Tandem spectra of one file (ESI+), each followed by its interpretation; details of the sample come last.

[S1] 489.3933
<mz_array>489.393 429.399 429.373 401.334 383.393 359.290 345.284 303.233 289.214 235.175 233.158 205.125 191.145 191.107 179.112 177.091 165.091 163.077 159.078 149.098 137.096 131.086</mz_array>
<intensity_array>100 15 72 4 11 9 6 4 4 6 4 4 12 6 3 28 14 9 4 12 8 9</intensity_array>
<ann>"C31H53O4+ precursor" "" "C29H49O2+ (loss of C2H4O2)" "" "" "" "" "C20H31O2+" "" "" "" "" "" "C12H15O2+" "" "C11H13O2+" "C10H13O2+" "" "" "" "C9H13O+" "C10H11+"</ann>
Ion formula probably C31H53O4+. Class: Prenol lipids. A better scan would help confirm this. Confidence 0.89. Eluted at 5.7 min.

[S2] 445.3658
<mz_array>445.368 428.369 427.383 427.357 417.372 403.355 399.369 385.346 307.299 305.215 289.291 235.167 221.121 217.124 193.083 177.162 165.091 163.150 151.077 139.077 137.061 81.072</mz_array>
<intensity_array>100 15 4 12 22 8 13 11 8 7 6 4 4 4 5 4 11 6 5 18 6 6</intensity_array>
Composition C29H49O3+; not identified further. A better scan would help confirm this. Eluted at 5.9 min.

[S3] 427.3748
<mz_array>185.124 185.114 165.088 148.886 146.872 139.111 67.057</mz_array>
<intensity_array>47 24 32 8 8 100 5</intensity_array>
Ion formula probably C26H51O4+. A better scan would help confirm this. Eluted at 5.5 min.

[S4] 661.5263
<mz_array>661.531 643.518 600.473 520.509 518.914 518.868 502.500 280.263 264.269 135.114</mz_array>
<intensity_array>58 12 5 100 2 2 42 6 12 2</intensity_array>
<ann>"C36H74N2O6P+ precursor" "C36H72N2O5P+ (loss of H2O)" "C34H67NO5P+ (loss of C2H7NO)" "C34H66NO2+" "" "" "C34H64NO+" "C18H34NO+" "C18H34N+" ""</ann>
Probably PE-Cer 34:1;O2, C36H73N2O6P, as [M+H]+. Confidence 0.73. Eluted at 5.9 min.

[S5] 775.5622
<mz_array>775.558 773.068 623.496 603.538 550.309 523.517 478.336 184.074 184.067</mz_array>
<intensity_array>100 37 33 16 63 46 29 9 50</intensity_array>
Ion formula probably C41H80N2O9P+. A better scan would help confirm this. Eluted at 6.0 min.

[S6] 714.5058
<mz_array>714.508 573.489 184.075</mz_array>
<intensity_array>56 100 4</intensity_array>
<ann>"C39H73NO8P+ precursor" "C37H65O4+" ""</ann>
Composition C39H73NO8P+; not identified further. A better scan would help confirm this. Confidence 0.98. Eluted at 5.9 min.

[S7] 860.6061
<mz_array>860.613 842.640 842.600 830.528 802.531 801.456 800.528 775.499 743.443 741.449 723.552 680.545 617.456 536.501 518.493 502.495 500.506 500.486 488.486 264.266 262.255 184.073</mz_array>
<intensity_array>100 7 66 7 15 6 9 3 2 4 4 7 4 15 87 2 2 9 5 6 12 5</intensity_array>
<ann>"C46H86NO13+ precursor" "" "C46H84NO12+ (loss of H2O)" "" "C42H76NO13+ (loss of C4H10)" "" "C43H76O13+•" "" "" "" "" "C40H74NO7+" "" "" "C34H64NO2+" "" "" "C34H62NO+" "C33H62NO+" "" "" ""</ann>
Tentatively the lipid Hex2Cer 34:2;O2 (C46H85NO13, [M+H]+). Confidence 0.80. Eluted at 5.4 min.

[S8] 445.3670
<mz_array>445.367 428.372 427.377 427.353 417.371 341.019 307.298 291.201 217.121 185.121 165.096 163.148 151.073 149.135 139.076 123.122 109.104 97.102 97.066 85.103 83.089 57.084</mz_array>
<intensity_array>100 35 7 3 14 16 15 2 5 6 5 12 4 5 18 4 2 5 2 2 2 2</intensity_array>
Ion formula probably C29H49O3+. A better scan would help confirm this. Eluted at 5.5 min.

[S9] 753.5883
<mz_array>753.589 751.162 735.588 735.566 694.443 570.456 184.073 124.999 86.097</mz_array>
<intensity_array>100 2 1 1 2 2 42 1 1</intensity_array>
<ann>"C43H82N2O6P+ precursor" "" "" "" "" "" "C5H15NO4P+" "" ""</ann>
Ion C43H82N2O6P+, likely [M+H]+ of C43H81N2O6P; structure open. Confidence 0.78. Eluted at 5.7 min.

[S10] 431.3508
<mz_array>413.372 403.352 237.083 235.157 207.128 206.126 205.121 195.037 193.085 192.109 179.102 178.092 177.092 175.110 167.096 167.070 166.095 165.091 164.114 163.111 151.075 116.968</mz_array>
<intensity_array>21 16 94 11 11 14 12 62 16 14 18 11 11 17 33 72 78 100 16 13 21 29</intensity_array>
Composition C28H47O3+; not identified further. A better scan would help confirm this. Eluted at 5.4 min.

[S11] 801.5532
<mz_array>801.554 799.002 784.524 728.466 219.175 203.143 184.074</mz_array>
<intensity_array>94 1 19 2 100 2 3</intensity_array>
<ann>"C48H73N4O6+ precursor" "" "C48H70N3O6+ (loss of NH3)" "" "C15H23O+" "" ""</ann>
Tentatively Irganox 3114, CC(C)(C)c1cc(Cn2c(=O)n(Cc3cc(C(C)(C)C)c(O)c(C(C)(C)C)c3)c(=O)n(Cc3cc(C(C)(C)C)c(O)c(C(C)(C)C)c3)c2=O)cc(C(C)(C)C)c1O (C48H69N3O6, [M+NH4]+). Class: Benzene and substituted derivatives. Confidence 0.65. Eluted at 5.7 min.
Chance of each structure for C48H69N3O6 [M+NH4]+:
Irganox 3114, CC(C)(C)c1cc(Cn2c(=O)n(Cc3cc(C(C)(C)C)c(O)c(C(C)(C)C)c3)c(=O)n(Cc3cc(C(C)(C)C)c(O)c(C(C)(C)C)c3)c2=O)cc(C(C)(C)C)c1O (65%)
something else (35%)

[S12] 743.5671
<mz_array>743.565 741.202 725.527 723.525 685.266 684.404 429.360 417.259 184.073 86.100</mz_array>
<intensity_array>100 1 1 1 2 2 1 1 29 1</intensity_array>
Tentative formulas, best first: C41H80N2O7P+, score 0.09. Eluted at 5.3 min.

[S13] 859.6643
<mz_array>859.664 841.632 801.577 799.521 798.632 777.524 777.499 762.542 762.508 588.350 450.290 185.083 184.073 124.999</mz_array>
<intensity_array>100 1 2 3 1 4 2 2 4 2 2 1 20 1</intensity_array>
<ann>"C51H92N2O6P+ precursor" "" "" "" "" "" "" "" "" "" "" "" "C5H15NO4P+" ""</ann>
Probably SM 46:7;O2, C51H91N2O6P, as [M+H]+. A better scan would help confirm this. Confidence 0.74. Eluted at 5.5 min.

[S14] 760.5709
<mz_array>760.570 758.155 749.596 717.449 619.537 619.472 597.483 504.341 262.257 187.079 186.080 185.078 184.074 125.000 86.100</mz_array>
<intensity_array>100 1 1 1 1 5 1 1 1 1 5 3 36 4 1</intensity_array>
Tentatively the lipid PC 34:2 (C42H80NO8P, [M+H]+). What was isolated is the M+2 isotope of that ion. Confidence 0.63. Eluted at 5.9 min.

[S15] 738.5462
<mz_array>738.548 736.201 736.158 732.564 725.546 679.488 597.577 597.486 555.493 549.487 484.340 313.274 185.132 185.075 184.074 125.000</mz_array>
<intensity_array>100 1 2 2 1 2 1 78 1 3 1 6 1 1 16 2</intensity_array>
<ann>"C40H77NNaO9+ precursor" "" "" "" "" "" "" "" "" "" "" "C19H37O3+" "" "" "" ""</ann>
Probably HexCer 34:1;O3, C40H77NO9, as [M+Na]+. Another ion of the same compound would help confirm this. Confidence 0.87. Eluted at 6.0 min.

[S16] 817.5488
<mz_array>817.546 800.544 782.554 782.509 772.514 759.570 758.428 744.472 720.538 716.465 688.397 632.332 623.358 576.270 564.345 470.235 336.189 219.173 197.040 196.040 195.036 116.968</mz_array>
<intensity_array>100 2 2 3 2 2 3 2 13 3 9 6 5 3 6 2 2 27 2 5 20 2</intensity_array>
<ann>"C48H73N4O7+ precursor" "" "" "C48H68N3O6+ (loss of H2O + NH3)" "" "" "" "" "C47H68N4O2+•" "C43H62N3O6+" "C40H54N3O7+" "C36H46N3O7+" "C35H49N3O7+•" "C32H38N3O7+" "C33H46N3O5+" "C30H32NO4+" "" "" "" "" "" ""</ann>
Ion formula probably C48H73N4O7+. A better scan would help confirm this. Confidence 0.73. Eluted at 5.3 min.

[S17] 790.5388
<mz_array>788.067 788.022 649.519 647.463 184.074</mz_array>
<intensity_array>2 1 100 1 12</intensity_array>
<ann>"" "" "C43H69O4+" "" "C5H15NO4P+"</ann>
Ion formula probably C45H77NO8P+. Confidence 0.89. Eluted at 6.4 min.

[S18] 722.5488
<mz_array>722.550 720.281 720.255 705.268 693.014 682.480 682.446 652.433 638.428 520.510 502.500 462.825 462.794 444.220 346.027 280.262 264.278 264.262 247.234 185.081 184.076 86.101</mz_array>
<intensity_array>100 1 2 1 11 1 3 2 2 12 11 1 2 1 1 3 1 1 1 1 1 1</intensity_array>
<ann>"C42H77NO6P+ precursor" "" "" "" "" "" "" "" "" "C34H66NO2+" "C34H64NO+" "" "" "" "" "C18H34NO+" "" "" "" "" "C12H10NO+" ""</ann>
Probably PC O-34:4, C42H78NO7P, as [M+H-H2O]+. A better scan would help confirm this. Confidence 0.75. Eluted at 5.8 min.

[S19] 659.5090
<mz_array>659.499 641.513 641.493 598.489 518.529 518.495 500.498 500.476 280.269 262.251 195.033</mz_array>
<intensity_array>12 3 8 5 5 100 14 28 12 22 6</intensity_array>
<ann>"" "" "" "" "C35H68NO+" "C34H64NO2+" "" "" "" "" ""</ann>
Tentatively the lipid PE-Cer 34:2;O2 (C36H71N2O6P, [M+H]+). Confidence 0.51. Eluted at 5.4 min.

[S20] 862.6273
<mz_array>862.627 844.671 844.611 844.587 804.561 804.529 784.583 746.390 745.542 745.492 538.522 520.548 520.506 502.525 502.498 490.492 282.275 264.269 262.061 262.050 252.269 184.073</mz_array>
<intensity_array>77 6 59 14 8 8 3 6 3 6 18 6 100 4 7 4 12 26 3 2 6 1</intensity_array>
Composition C46H88NO13+; not identified further. A better scan would help confirm this. Eluted at 5.9 min.

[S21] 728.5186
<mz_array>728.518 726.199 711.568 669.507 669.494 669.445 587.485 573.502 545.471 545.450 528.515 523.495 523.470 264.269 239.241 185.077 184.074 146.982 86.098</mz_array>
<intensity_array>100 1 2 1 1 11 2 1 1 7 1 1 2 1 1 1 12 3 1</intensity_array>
<ann>"C38H76NNaO8P+ precursor" "" "" "" "" "C35H67NaO8P+ (loss of C3H9N)" "" "C34H70O4P+" "" "" "" "" "" "C18H34N+" "" "" "" "C2H5NaO4P+" ""</ann>
Ion formula probably C38H76NNaO8P+. Confidence 0.86. Eluted at 6.0 min.

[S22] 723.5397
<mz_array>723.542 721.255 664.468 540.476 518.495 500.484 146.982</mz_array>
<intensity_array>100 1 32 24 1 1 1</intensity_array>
<ann>"C39H77N2NaO6P+ precursor" "" "C36H68NNaO6P+ (loss of C3H9N)" "" "" "" ""</ann>
Tentatively the lipid SM 34:2;O2 (C39H77N2O6P, [M+Na]+). Confidence 0.55. Eluted at 5.2 min.

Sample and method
Organism listed for the study: Homo sapiens/Rattus norvegicus
Sample metadata: method: QTOF positive mode
Project: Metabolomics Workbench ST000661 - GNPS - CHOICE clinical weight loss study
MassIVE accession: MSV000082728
